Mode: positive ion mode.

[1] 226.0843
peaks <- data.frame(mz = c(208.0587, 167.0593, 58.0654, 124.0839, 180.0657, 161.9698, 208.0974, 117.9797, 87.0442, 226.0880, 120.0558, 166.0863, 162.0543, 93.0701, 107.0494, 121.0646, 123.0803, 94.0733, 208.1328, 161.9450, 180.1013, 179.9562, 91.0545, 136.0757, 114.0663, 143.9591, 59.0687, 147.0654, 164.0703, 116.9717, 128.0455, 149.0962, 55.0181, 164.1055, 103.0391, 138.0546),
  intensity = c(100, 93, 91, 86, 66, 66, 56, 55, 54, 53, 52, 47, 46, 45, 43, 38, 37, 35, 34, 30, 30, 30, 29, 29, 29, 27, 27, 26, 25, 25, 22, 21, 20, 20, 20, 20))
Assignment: Small ions: 107.0494 C7H7O+, 103.0391 C4H7O3+, 93.0701 C7H9+, 91.0545 C7H7+, 87.0442 C4H7O2+, 58.0654 C3H8N+, 55.0181 C3H3O+. Often a marker: 91.0545 (benzyl or tropylium); isomers are possible. No formula scored well. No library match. RT = 1.8 min

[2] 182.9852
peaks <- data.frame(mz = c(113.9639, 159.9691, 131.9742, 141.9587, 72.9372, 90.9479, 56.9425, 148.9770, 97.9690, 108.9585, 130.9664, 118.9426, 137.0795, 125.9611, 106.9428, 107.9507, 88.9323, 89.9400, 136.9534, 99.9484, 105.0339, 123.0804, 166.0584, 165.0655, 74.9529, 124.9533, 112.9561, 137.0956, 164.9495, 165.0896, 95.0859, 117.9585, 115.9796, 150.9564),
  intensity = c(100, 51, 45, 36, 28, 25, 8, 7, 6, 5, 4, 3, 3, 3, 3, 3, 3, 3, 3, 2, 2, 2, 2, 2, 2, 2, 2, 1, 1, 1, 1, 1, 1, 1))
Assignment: Likely inorganic or metal-containing ion. RT = 1.9 min

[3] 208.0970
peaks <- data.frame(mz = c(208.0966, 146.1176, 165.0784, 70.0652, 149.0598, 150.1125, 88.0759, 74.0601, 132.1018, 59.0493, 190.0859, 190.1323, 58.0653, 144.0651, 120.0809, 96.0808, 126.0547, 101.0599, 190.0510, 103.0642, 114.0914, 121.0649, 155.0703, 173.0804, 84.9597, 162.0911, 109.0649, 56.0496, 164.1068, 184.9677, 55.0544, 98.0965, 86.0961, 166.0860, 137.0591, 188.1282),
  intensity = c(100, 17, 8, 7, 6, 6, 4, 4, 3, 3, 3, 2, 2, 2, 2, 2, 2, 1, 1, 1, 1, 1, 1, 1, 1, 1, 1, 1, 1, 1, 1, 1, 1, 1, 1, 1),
  ann = c("precursor", NA, "C9H11NO2+•", "C4H8N+", "C9H9O2+ (loss of C2H5NO)", NA, "C4H10NO+", "C3H8NO+", NA, "C3H7O+", "C11H12NO2+ (loss of H2O)", NA, "C3H8N+", "C6H10NO3+ (loss of C5H4)", "C8H10N+ (loss of C3H4O3)", "C6H10N+", "C6H8NO2+ (loss of C5H6O)", "C5H9O2+", NA, NA, NA, "C8H9O+ (loss of C3H5NO2)", "C8H11O3+ (loss of C3H3N)", NA, NA, "C10H12NO+ (loss of CH2O2)", "C7H9O+ (loss of C4H5NO2)", "C3H6N+", "C10H14NO+ (loss of CO2)", NA, "C4H7+", NA, NA, NA, NA, NA))
Assignment: C11H14NO3+; most likely C11H13NO3 as [M+H]+. No structure assigned. RT = 1.9 min

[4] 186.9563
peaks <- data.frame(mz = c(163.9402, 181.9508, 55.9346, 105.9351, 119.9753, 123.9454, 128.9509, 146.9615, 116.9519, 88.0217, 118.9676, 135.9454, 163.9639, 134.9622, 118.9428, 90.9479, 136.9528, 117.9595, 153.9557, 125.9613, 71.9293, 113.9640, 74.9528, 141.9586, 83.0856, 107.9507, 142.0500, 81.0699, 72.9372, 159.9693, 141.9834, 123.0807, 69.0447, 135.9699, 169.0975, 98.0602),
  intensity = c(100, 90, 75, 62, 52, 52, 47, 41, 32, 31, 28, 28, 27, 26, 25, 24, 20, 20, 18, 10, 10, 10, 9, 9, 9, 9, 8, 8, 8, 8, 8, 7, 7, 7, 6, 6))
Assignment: Likely inorganic or metal-containing ion. RT = 1.9 min

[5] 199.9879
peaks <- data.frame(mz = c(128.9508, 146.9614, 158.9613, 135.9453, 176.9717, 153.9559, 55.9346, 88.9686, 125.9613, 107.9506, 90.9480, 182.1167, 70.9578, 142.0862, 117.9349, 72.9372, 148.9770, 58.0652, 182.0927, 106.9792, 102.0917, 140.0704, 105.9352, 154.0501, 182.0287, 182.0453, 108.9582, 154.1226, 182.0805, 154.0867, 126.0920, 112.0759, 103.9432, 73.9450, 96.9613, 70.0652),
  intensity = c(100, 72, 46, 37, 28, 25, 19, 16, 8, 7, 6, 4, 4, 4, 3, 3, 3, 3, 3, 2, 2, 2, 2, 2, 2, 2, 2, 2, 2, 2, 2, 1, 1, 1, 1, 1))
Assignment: Likely inorganic or metal-containing ion. RT = 2.0 min

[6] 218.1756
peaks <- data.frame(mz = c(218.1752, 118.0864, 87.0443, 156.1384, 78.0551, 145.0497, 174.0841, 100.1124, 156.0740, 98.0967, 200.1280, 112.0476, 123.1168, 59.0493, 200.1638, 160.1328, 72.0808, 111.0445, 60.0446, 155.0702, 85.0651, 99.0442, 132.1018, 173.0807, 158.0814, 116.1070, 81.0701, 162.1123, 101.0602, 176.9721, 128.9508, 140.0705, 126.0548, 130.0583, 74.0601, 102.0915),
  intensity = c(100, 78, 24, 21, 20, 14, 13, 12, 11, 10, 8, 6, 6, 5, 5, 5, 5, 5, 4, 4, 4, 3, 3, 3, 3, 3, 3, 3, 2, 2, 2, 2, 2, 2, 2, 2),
  ann = c("precursor", "C5H12NO2+", "C4H7O2+", "C9H18NO+ (loss of C2H6O2)", "C2H8NO2+", NA, NA, "C6H14N+", NA, "C6H12N+", NA, NA, "C9H15+ (loss of C2H9NO3)", "C3H7O+", "C11H22NO2+ (loss of H2O)", "C8H18NO2+ (loss of C3H6O)", "C4H10N+", "C6H7O2+", "C2H6NO+", NA, "C5H9O+", "C5H7O2+", "C6H14NO2+ (loss of C5H10O)", NA, NA, NA, NA, NA, NA, NA, NA, NA, NA, NA, NA, NA))
Assignment: C11H24NO3+; most likely C11H23NO3 as [M+H]+. No structure assigned. RT = 2.1 min

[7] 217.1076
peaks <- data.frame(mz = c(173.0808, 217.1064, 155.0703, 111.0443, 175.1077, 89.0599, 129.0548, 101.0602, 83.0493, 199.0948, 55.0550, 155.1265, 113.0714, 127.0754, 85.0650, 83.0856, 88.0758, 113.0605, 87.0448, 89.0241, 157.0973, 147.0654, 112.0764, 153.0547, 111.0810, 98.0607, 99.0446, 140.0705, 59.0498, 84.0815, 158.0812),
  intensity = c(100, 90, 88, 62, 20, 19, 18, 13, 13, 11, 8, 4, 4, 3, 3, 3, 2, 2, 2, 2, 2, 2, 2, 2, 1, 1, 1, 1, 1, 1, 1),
  ann = c("C8H13O4+ (loss of C2H4O)", "precursor", "C8H11O3+ (loss of C2H6O2)", "C6H7O2+", NA, "C4H9O2+", "C6H9O3+ (loss of C4H8O2)", "C5H9O2+", "C5H7O+", NA, "C4H7+", NA, NA, NA, NA, NA, NA, NA, NA, NA, NA, NA, NA, NA, NA, NA, NA, NA, NA, NA, NA))
Assignment: [M+H]+ of C10H16O5; a weak lead is Lactone G (AA-DEG), O=C1CCCCC(=O)OCCOCCO1 or something close to it. RT = 2.1 min.
Possible structures for C10H16O5 [M+H]+ (probability): Lactone G (AA-DEG), O=C1CCCCC(=O)OCCOCCO1, p=0.31; none of these, p=0.69

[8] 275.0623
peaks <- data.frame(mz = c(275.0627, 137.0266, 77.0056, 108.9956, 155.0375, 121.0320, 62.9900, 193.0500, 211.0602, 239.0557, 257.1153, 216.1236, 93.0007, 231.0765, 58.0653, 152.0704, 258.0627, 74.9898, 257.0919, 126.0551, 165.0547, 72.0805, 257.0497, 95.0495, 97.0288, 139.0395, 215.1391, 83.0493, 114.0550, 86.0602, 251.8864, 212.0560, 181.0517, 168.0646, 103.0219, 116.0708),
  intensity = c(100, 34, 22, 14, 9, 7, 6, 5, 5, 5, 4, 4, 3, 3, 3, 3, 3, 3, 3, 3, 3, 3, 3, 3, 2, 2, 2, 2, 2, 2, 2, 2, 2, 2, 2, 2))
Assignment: Small ions: 139.0395 C7H7O3+, 116.0708 C5H10NO2+, 114.0550 C5H8NO2+, 97.0288 C5H5O2+, 95.0495 C6H7O+, 86.0602 C4H8NO+, 83.0493 C5H7O+, 72.0805 C4H10N+, 58.0653 C3H8N+. No formula scored well. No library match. RT = 2.1 min

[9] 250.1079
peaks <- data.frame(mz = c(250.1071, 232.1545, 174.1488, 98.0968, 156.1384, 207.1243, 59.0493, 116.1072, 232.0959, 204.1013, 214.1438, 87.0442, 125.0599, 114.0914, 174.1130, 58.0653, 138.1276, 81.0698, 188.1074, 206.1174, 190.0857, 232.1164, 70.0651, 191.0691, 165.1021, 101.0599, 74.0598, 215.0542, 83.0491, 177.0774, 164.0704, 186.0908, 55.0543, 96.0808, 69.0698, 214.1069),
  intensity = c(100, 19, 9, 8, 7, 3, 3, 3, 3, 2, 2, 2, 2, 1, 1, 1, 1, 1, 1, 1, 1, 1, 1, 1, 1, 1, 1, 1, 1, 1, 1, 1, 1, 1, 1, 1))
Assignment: Best ion formula, uncertain: C13H16NO4+. A better scan would help confirm this. RT = 2.1 min

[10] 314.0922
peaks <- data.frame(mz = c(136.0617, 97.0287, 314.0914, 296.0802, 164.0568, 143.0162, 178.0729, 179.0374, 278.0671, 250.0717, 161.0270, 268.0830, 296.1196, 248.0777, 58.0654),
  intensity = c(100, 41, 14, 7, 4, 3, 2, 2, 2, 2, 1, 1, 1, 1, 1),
  ann = c("C5H6N5+", "C5H5O2+", "precursor", "C11H14N5O3S+ (loss of H2O)", NA, NA, NA, NA, NA, NA, NA, NA, NA, NA, NA))
Assignment: C11H16N5O4S+; most likely C11H15N5O4S as [M+H]+. No structure assigned. Likely class: 5'-deoxyribonucleosides. RT = 2.1 min.
Possible structures for C11H15N5O4S [M+H]+ (probability): 5'-Deoxy-5'-(methylsulfinyl)adenosine, C[S+]([O-])CC1OC(n2cnc3c(N)ncnc32)C(O)C1O, p=0.30; none of these, p=0.70

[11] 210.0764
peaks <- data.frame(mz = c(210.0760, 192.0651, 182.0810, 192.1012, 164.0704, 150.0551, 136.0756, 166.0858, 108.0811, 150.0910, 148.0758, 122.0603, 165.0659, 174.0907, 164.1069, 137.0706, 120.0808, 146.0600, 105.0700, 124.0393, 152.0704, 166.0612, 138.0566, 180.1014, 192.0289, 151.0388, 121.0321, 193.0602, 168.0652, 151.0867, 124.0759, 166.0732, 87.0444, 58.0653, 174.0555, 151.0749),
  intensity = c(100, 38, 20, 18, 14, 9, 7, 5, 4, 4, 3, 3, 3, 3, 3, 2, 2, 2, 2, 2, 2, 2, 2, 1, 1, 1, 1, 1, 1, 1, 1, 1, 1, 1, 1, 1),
  ann = c("precursor", "C10H10NO3+ (loss of H2O)", "C9H12NO3+ (loss of CO)", NA, "C9H10NO2+ (loss of CH2O2)", "C8H8NO2+ (loss of C2H4O2)", "C8H10NO+ (loss of C2H2O3)", "C9H12NO2+ (loss of CO2)", "C7H10N+", NA, "C9H10NO+ (loss of CH2O3)", "C7H8NO+ (loss of C3H4O3)", NA, NA, NA, NA, "C8H10N+ (loss of C2H2O4)", "C9H8NO+ (loss of CH2O2 + H2O)", "C8H9+", "C6H6NO2+ (loss of C4H6O2)", "C8H10NO2+ (loss of C2H2O2)", NA, NA, NA, NA, NA, NA, NA, NA, NA, NA, NA, NA, NA, NA, NA))
Assignment: C10H12NO4+; most likely C10H11NO4 as [M+H]+. No structure assigned. RT = 2.1 min

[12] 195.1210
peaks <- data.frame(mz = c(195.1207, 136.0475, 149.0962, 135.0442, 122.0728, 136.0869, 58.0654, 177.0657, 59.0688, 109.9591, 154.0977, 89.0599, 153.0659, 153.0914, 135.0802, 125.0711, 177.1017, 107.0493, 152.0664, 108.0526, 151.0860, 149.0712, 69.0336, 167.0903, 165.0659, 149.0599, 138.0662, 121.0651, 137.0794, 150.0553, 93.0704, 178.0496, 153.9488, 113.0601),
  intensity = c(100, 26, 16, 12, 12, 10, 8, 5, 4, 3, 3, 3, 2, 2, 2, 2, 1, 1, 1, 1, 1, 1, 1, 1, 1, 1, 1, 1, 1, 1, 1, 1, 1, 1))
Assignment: The ion is C11H16NO2+. What was isolated is the M+1 isotope of that ion. RT = 2.1 min

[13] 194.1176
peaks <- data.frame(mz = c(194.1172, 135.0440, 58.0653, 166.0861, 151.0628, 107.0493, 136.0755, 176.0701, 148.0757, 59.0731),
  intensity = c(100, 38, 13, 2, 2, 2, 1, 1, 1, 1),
  ann = c("precursor", "C8H7O2+ (loss of C3H9N)", "C3H8N+", "C9H12NO2+ (loss of C2H4)", NA, "C7H7O+ (loss of C4H9NO)", NA, NA, NA, NA))
Assignment: [M]+ of C11H16NO2; a weak lead is (4-carboxyphenyl)methyl-trimethylazanium, C[N+](C)(C)Cc1ccc(C(=O)O)cc1 or something close to it. RT = 2.1 min.
Possible structures for C11H16NO2 [M]+ (probability): (4-carboxyphenyl)methyl-trimethylazanium, C[N+](C)(C)Cc1ccc(C(=O)O)cc1, p=0.35; (3-carboxyphenyl)methyl-trimethylazanium, C[N+](C)(C)Cc1cccc(C(=O)O)c1, p=0.06; none of these, p=0.59

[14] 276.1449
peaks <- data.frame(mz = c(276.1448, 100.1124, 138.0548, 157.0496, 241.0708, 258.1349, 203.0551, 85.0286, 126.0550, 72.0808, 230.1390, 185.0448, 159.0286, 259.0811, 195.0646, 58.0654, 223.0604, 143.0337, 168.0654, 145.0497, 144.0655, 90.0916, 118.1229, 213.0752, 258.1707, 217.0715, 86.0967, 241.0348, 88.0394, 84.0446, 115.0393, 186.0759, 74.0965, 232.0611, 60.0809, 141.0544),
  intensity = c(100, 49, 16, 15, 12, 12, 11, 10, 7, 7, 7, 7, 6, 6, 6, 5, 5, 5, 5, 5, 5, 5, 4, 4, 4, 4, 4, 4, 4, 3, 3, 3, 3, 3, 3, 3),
  ann = c("precursor", "C6H14N+", "C7H8NO2+", "C7H9O4+", NA, "C12H20NO5+ (loss of H2O)", "C8H11O6+ (loss of C4H11N)", "C4H5O2+", "C6H8NO2+", "C4H10N+", "C11H20NO4+ (loss of CH2O2)", NA, "C6H7O5+", NA, "C10H11O4+ (loss of C2H11NO2)", "C3H8N+", NA, "C6H7O4+", NA, "C6H9O4+", "C6H10NO3+", "C4H12NO+", "C6H16NO+", "C10H13O5+ (loss of C2H9NO)", NA, "C9H13O6+ (loss of C3H9N)", "C5H12N+", NA, "C3H6NO2+", "C4H6NO+", "C5H7O3+", "C8H12NO4+ (loss of C4H10O2)", "C4H12N+", NA, "C3H10N+", "C7H9O3+"))
Assignment: Best ion formula, uncertain: C12H22NO6+. RT = 2.2 min

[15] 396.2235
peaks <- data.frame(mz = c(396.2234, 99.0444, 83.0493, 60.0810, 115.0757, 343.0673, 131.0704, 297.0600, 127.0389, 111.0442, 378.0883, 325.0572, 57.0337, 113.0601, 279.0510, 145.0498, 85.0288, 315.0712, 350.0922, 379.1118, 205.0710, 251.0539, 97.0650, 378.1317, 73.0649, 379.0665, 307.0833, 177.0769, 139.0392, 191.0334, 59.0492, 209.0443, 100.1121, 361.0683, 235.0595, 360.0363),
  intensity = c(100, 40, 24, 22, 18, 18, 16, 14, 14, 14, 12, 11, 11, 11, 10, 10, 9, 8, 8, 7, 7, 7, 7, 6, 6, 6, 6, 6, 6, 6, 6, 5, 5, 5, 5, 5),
  ann = c("precursor", "C5H7O2+", "C5H7O+", NA, "C6H11O2+", NA, "C6H11O3+", NA, "C6H7O3+", "C6H7O2+", NA, NA, "C3H5O+", "C6H9O2+", NA, "C6H9O4+", "C4H5O2+", NA, NA, NA, "C8H13O6+", NA, "C6H9O+", NA, "C4H9O+", NA, NA, "C7H13O5+", "C7H7O3+", "C10H7O4+", "C3H7O+", "C10H9O5+", NA, NA, NA, NA))
Assignment: Best ion formula, uncertain: C17H34NO9+. This spectrum alone may not be enough to confirm it. RT = 2.2 min

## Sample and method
Species named by the depositors: Cyanobacteria
Acquired on: Q Exactive
Preparation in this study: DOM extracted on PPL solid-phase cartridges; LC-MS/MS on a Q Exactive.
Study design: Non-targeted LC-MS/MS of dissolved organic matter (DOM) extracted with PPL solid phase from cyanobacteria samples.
Extract: PPL solid phase extraction
Material: dissolved organic matter PPL extract
Project: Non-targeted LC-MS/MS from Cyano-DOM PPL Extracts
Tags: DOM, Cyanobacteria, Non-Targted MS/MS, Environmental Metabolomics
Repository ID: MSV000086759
